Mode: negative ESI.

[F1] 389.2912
strong (>30%): 59.0135 [C2H3O2-]
medium (5-30%): 56.0330 90.9204 115.1454 142.8708 343.8488
Result: Tentative composition C21H41O6-. Retention time: 630 s. Energy setting: 35.

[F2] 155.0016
strong (>30%): 59.0135 [C2H3O2- loss of CH4O3S]
Result: Tentative composition C3H7O5S-. This spectrum alone may not be enough to confirm it. Retention time: 632 s. Energy setting: 35.
Chance of each structure for C3H8O5S [M-H]-: LLQ, O=S(=O)(O)CC(O)CO, p=45%; 2,2-dihydroxypropane-1-sulfonic acid, CC(O)(O)CS(=O)(=O)O, p=3%; not listed, p=52%

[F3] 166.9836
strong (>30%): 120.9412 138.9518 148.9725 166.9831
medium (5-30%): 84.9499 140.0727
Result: Reads as inorganic or metal-containing ion. Retention time: 632 s. Energy setting: 35.

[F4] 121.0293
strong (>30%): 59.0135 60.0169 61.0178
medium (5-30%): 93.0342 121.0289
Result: Likely formula C7H6O2 ([M-H]-, ion C7H5O2-). Retention time: 632 s. Energy setting: 35.

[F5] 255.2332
strong (>30%): 59.0135 [C2H3O2-] 255.2326 [C16H31O2- (precursor)]
medium (5-30%): 156.9902
weak (<5%): 239.2593
Result: Likely formula C16H32O2 ([M-H]-, ion C16H31O2-). Retention time: 632 s. Energy setting: 35.
Chance of each structure for C16H32O2 [M-H]-: Tetradecyl acetate, CCCCCCCCCCCCCCOC(C)=O, p=25%; not listed, p=75%

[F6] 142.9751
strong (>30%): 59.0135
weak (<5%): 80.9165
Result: Tentative composition C2H4ClO5-. This ion alone may not settle the call. The spectrum may be mixed. Retention time: 633 s. Energy setting: 35.

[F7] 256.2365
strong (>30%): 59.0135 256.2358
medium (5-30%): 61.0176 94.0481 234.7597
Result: Composition C16H31O2-; not identified further. The selected precursor is its M+1 isotope peak. Retention time: 633 s. Energy setting: 35.

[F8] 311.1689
strong (>30%): 183.0116 [C8H7O3S-] 311.1677 [C17H27O3S- (precursor)]
medium (5-30%): 59.0135 [C2H3O2-] 118.9744 150.8886 203.8566 270.8258
Result: Likely formula C17H28O3S ([M-H]-, ion C17H27O3S-). Class: Benzene and substituted derivatives. A better scan would help confirm this. The spectrum may be mixed. Retention time: 634 s. Energy setting: 35.
Chance of each structure for C17H28O3S [M-H]-: 4-undecan-3-ylbenzenesulfonic acid, CCCCCCCCC(CC)c1ccc(S(=O)(=O)O)cc1, p=5%; C11-LAS, CCCCCCC(CCCC)c1ccc(S(=O)(=O)O)cc1, p=5%; 4-undecan-4-ylbenzenesulfonic acid, CCCCCCCC(CCC)c1ccc(S(=O)(=O)O)cc1 (in silico), p=3%; 4-undecylbenzenesulfonic acid, CCCCCCCCCCCc1ccc(S(=O)(=O)O)cc1, p=3%; not listed, p=84%

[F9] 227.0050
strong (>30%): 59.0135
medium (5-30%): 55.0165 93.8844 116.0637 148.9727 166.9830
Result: Ranked ion formulas (unconfirmed): C6H11O5S2- 0.10. The spectrum may be mixed. Retention time: 634 s. Energy setting: 35.

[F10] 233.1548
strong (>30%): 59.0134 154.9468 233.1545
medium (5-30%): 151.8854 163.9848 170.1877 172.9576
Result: Tentative composition C15H21O2-. A better scan would help confirm this. Retention time: 635 s. Energy setting: 35.

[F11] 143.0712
strong (>30%): 59.0135 [C2H3O2- loss of C5H8O]
weak (<5%): 80.9164
Result: Likely formula C7H12O3 ([M-H]-, ion C7H11O3-). The spectrum may be mixed. Retention time: 635 s. Energy setting: 35.

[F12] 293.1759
strong (>30%): 220.1469 [C14H20O2-•] 221.1543 [C14H21O2- loss of C3H4O2] 236.1047 [C13H16O4-•]
medium (5-30%): 57.9036 96.9693 124.1637 149.9862 152.0428 191.0763 214.8730
Result: Composition C17H25O4-; not identified further. A better scan would help confirm this. Retention time: 636 s. Energy setting: 35.

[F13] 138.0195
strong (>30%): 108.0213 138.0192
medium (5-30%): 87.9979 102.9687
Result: Likely formula C6H5NO3 ([M-H]-, ion C6H4NO3-). Retention time: 636 s. Energy setting: 35.

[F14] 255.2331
strong (>30%): 59.0135 [C2H3O2-] 255.2326 [C16H31O2- (precursor)]
weak (<5%): 116.9720 156.9899
Result: Likely formula C16H32O2 ([M-H]-, ion C16H31O2-). Retention time: 636 s. Energy setting: 35.
Chance of each structure for C16H32O2 [M-H]-: Palmitic acid, CCCCCCCCCCCCCCCC(=O)O, p=35%; Tetradecyl acetate, CCCCCCCCCCCCCCOC(C)=O, p=11%; not listed, p=54%

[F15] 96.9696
strong (>30%): 60.9928 [CHO3- loss of HCl] 78.9587 [CClO2- loss of H2O]
Result: Likely formula CH3ClO3 ([M-H]-, ion CH2ClO3-). A better scan would help confirm this. Retention time: 636 s. Energy setting: 35.
Chance of each structure: chloromethanetriol, OC(O)(O)Cl as [M-H]-, p=25%; Carbonic acid, O=C(O)O as [M+Cl]-, p=4%; not listed, p=71%

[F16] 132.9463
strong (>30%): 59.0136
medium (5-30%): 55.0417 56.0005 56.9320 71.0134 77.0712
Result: Unknown. Retention time: 637 s. Energy setting: 35.

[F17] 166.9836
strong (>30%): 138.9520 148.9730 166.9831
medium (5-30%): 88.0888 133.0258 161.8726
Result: Reads as inorganic or metal-containing ion. Retention time: 637 s. Energy setting: 35.

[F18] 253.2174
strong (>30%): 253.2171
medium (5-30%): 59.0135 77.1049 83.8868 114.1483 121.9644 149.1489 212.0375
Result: Tentative composition C16H29O2-. Retention time: 637 s. Energy setting: 35.

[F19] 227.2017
strong (>30%): 59.0135 [C2H3O2-] 227.2009 [C14H27O2- (precursor)]
medium (5-30%): 52.0700 84.1123 147.1613 148.9724 154.8399 159.9427 166.9833
weak (<5%): 94.0280
Result: Composition C14H27O2-; not identified further. A better scan would help confirm this. The spectrum may be mixed. Retention time: 637 s. Energy setting: 35.
Chance of each structure for C14H28O2 [M-H]-: Dodecyl acetate, CCCCCCCCCCCCOC(C)=O, p=22%; not listed, p=78%

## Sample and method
Species: Vibrio cholerae
Acquired on: Thermo Fusion Orbitrap
Run details: strain: N16961 background; material: bacterial cells; method: hilic neg; sample source: Bacterial origin; factor: mutanat
Title: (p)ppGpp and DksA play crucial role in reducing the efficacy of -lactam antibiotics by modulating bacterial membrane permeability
